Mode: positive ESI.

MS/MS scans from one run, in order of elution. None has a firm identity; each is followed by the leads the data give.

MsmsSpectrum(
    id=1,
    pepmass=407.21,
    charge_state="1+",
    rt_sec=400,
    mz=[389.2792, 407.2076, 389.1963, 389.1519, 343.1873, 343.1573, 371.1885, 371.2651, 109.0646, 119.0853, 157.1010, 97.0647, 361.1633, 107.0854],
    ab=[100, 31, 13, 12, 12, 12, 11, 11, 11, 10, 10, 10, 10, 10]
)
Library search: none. No formula scored well. By mass alone: 157.1010 C12H13+, 119.0853 C9H11+, 109.0646 C7H9O+, 107.0854 C8H11+, 97.0647 C6H9O+.

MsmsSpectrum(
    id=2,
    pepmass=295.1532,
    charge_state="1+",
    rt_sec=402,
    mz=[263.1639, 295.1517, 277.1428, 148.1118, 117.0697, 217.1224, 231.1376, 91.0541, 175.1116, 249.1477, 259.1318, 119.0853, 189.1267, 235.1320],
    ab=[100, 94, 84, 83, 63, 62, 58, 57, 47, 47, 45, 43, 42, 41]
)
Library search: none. No formula scored well. By mass alone: 148.1118 C10H14N+, 119.0853 C9H11+, 117.0697 C9H9+, 91.0541 C7H7+. Possible markers: 91.0541 (benzyl or tropylium).

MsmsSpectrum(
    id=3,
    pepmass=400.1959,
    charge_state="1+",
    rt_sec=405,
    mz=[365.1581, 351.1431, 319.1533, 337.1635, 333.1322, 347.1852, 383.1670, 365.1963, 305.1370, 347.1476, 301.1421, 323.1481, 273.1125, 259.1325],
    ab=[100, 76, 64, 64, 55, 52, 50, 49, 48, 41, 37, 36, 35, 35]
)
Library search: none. No formula scored well.

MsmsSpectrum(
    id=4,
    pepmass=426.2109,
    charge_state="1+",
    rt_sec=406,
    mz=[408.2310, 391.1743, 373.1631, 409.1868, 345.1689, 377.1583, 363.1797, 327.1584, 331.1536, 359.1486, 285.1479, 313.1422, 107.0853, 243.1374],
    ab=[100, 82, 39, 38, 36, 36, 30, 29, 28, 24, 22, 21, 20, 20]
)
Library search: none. No formula scored well. By mass alone: 107.0853 C8H11+.

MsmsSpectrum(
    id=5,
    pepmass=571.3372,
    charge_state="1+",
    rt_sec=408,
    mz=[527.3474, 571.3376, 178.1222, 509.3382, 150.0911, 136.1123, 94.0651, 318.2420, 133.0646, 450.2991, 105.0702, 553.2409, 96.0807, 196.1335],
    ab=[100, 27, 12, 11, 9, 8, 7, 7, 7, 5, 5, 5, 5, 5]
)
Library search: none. No formula scored well. By mass alone: 150.0911 C9H12NO+, 136.1123 C9H14N+, 105.0702 C8H9+, 94.0651 C6H8N+.

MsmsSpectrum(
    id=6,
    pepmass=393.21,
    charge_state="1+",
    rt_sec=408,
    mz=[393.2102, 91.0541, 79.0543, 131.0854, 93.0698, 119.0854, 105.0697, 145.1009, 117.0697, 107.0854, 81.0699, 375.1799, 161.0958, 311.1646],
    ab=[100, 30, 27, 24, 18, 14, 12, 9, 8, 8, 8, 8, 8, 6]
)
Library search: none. No formula scored well. By mass alone: 131.0854 C10H11+, 119.0854 C9H11+, 117.0697 C9H9+, 107.0854 C8H11+, 105.0697 C8H9+, 93.0698 C7H9+, 91.0541 C7H7+, 79.0543 C6H7+. Possible markers: 91.0541 (benzyl or tropylium).

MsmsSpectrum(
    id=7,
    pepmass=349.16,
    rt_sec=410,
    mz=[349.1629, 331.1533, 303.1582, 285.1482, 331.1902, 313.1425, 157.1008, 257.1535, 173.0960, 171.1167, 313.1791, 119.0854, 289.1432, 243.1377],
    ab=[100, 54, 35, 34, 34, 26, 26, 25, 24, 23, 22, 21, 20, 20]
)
Likely calcium adduct ion: CaC14H31NO4S+. Estimated probability 0.56.

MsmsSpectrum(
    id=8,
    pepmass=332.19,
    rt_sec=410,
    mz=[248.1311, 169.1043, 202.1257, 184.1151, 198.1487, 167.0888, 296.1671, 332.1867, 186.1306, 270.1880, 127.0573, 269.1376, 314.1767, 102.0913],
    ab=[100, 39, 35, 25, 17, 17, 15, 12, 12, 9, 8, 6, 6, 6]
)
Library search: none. No formula scored well. By mass alone: 102.0913 C5H12NO+.

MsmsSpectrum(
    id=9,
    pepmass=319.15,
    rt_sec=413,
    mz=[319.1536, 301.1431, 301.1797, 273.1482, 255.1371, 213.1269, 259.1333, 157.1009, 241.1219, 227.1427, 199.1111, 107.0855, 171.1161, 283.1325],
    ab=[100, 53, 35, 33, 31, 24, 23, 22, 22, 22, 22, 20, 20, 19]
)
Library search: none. No formula scored well. By mass alone: 157.1009 C12H13+, 107.0855 C8H11+.

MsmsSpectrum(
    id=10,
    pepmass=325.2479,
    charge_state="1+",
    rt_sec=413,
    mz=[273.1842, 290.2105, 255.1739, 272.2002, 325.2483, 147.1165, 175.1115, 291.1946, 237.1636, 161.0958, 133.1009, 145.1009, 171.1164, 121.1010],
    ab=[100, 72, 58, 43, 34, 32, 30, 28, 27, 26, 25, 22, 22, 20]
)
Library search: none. No formula scored well. By mass alone: 147.1165 C11H15+, 121.1010 C9H13+.

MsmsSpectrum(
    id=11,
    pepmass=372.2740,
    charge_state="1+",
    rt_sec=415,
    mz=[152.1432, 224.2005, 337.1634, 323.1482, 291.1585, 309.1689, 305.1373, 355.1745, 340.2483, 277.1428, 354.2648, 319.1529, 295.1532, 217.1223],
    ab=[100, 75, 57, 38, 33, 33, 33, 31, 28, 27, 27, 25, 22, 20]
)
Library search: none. No formula scored well. By mass alone: 152.1432 C10H18N+.

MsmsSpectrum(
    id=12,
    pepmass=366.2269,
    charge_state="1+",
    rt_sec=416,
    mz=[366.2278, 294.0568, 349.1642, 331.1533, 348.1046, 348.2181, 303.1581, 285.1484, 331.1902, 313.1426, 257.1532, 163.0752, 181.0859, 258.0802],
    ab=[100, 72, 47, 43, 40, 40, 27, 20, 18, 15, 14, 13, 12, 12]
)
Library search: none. No formula scored well.

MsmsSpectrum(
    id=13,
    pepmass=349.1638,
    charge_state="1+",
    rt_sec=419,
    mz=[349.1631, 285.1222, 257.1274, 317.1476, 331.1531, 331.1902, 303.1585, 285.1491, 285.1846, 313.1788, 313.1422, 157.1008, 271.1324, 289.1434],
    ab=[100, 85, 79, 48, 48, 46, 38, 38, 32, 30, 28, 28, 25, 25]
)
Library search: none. No formula scored well. By mass alone: 157.1008 C12H13+.

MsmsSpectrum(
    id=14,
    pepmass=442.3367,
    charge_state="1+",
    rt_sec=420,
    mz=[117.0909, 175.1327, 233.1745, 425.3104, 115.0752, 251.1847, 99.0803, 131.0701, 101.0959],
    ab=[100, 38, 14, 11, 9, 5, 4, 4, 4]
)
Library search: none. No formula scored well. By mass alone: 117.0909 C6H13O2+, 115.0752 C6H11O2+.

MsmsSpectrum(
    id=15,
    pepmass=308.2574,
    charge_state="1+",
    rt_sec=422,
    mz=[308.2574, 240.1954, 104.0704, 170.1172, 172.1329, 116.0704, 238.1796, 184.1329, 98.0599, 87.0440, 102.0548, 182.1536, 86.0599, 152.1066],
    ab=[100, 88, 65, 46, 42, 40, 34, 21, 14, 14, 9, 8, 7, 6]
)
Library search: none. No formula scored well. By mass alone: 172.1329 C9H18NO2+, 170.1172 C9H16NO2+, 116.0704 C5H10NO2+, 104.0704 C4H10NO2+, 102.0548 C4H8NO2+, 98.0599 C5H8NO+, 87.0440 C4H7O2+, 86.0599 C4H8NO+.

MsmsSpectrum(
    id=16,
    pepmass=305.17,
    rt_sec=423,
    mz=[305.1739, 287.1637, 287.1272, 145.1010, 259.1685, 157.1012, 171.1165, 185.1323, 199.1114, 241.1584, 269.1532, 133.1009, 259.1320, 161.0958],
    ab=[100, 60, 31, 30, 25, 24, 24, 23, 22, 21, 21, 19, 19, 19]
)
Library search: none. No formula scored well. By mass alone: 157.1012 C12H13+.

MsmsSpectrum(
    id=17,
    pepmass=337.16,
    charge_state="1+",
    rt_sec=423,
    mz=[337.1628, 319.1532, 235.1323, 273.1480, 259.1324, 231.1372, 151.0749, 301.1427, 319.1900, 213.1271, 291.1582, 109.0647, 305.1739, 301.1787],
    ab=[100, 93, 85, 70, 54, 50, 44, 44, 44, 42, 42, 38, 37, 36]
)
Likely calcium adduct ion: CaC13H31NO4S+. Estimated probability 0.65.

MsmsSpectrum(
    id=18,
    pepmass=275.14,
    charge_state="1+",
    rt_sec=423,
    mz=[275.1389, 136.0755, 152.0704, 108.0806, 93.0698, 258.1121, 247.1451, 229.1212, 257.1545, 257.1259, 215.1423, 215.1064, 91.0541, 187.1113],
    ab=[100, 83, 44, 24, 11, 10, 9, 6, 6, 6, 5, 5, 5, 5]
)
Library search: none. No formula scored well. By mass alone: 152.0704 C8H10NO2+, 136.0755 C8H10NO+, 108.0806 C7H10N+, 93.0698 C7H9+, 91.0541 C7H7+. Possible markers: 136.0755 (tyrosine immonium).

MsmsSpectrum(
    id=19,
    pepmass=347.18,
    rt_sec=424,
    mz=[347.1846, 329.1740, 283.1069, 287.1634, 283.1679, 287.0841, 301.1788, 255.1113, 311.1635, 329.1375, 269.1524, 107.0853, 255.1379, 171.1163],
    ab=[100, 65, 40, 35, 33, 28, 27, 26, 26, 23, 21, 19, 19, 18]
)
Likely calcium adduct ion: CaC15H33NO3S+. Estimated probability 0.51.

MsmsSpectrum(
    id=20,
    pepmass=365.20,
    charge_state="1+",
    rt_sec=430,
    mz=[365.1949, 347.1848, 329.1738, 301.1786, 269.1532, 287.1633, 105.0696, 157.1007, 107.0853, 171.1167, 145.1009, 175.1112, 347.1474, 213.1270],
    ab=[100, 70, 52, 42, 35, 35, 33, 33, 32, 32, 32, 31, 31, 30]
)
Likely calcium adduct ion: CaC16H36NO3Cl+. Estimated probability 0.70.

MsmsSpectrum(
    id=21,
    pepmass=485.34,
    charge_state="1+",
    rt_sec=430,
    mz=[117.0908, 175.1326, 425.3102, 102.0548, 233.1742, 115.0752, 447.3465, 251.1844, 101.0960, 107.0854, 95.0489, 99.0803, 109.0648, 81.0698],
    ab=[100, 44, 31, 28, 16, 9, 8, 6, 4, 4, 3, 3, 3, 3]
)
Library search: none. No formula scored well. By mass alone: 117.0908 C6H13O2+, 115.0752 C6H11O2+, 102.0548 C4H8NO2+.

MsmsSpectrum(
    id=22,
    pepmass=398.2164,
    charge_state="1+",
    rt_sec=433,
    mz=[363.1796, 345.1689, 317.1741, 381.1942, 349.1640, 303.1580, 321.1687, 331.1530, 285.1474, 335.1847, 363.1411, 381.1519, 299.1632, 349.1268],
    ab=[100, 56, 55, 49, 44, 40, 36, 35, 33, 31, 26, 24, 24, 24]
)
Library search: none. No formula scored well.

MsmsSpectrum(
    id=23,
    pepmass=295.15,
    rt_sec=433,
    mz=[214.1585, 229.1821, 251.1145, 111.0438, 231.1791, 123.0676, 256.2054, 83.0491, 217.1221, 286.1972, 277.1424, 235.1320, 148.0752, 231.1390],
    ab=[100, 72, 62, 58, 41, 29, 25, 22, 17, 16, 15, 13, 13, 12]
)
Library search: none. No formula scored well. By mass alone: 111.0438 C6H7O2+, 83.0491 C5H7O+.

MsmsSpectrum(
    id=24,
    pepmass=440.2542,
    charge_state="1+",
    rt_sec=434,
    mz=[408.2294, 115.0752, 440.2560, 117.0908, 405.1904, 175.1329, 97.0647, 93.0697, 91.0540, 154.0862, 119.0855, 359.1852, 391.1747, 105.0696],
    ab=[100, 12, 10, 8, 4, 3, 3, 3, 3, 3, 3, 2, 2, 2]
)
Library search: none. No formula scored well. By mass alone: 117.0908 C6H13O2+, 115.0752 C6H11O2+.

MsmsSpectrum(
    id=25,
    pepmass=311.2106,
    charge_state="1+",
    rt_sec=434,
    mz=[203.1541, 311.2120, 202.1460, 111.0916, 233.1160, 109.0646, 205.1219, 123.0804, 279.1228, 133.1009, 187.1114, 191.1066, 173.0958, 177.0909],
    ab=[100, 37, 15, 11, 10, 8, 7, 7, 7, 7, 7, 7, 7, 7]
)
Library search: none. No formula scored well. By mass alone: 123.0804 C8H11O+, 111.0916 C6H11N2+, 109.0646 C7H9O+.

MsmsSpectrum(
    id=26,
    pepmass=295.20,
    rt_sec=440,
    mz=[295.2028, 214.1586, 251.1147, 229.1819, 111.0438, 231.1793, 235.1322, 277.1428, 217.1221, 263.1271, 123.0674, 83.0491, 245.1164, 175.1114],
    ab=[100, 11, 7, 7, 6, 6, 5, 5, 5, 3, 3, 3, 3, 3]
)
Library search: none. No formula scored well. By mass alone: 111.0438 C6H7O2+, 83.0491 C5H7O+.

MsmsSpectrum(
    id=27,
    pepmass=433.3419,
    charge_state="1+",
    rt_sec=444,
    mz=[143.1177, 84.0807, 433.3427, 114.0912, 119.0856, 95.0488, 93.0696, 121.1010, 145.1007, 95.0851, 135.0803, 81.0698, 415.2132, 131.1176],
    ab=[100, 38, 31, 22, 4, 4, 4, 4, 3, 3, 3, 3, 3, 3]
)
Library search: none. No formula scored well. By mass alone: 143.1177 C7H15N2O+, 114.0912 C6H12NO+, 84.0807 C5H10N+. Possible markers: 84.0807 (lysine or pipecolate immonium).

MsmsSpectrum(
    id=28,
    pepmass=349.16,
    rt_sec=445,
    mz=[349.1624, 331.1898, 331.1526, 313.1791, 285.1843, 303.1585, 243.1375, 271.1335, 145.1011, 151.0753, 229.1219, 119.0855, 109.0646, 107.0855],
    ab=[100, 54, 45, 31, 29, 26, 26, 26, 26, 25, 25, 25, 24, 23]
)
Likely calcium adduct ion: CaC14H31NO4S+. Estimated probability 0.56.

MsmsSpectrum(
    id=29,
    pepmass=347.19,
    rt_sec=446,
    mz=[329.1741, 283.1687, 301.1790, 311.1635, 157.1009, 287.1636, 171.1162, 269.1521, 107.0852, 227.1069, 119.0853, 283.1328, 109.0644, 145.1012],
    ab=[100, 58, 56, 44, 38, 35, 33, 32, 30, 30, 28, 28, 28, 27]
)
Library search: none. No formula scored well. By mass alone: 157.1009 C12H13+, 119.0853 C9H11+, 109.0644 C7H9O+, 107.0852 C8H11+.
